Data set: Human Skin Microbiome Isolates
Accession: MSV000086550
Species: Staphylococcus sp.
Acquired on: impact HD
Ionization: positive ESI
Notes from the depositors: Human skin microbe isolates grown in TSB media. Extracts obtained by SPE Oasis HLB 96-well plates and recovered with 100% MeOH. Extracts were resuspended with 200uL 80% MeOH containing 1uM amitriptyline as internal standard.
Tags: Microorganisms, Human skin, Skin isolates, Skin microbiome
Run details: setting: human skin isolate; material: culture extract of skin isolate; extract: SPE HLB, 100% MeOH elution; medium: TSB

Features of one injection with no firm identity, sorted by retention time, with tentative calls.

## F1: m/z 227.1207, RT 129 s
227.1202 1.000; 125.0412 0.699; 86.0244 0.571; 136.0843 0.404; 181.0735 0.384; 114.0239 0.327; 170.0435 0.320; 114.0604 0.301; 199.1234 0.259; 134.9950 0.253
No confident formula. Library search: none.

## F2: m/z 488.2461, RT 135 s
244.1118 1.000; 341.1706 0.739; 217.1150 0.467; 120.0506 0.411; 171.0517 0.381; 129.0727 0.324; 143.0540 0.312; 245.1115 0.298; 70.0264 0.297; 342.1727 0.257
No confident formula. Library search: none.

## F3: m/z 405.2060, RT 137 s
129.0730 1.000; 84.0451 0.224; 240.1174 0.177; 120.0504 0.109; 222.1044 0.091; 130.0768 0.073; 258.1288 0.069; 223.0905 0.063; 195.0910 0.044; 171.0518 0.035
Likely magnesium adduct ion: MgC14H34N2O8Na+.

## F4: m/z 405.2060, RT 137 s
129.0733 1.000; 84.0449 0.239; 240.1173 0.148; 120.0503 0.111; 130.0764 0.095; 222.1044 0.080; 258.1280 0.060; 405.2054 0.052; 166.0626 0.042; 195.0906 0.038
Likely magnesium adduct ion: MgC14H34N2O8Na+.

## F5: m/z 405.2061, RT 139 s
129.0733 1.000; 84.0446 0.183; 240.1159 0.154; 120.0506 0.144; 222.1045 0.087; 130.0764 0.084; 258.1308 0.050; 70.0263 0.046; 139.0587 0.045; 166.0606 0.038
Likely magnesium adduct ion: MgC14H34N2O8Na+.

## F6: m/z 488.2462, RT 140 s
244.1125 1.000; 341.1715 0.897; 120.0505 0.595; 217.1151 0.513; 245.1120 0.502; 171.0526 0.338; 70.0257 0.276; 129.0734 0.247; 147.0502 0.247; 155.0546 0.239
No confident formula. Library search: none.

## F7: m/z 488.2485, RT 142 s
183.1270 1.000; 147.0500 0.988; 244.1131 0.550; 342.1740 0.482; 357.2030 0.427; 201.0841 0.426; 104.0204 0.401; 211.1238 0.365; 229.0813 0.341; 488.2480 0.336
No confident formula. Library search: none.

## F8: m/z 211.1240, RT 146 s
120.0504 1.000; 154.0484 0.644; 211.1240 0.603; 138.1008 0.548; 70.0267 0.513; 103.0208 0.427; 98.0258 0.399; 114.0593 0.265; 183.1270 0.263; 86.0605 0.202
No confident formula. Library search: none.
